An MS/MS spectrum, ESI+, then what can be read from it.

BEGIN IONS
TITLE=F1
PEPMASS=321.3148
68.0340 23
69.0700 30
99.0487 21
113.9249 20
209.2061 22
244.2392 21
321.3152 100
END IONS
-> The ion is C22H41O+. This ion alone may not settle the call.
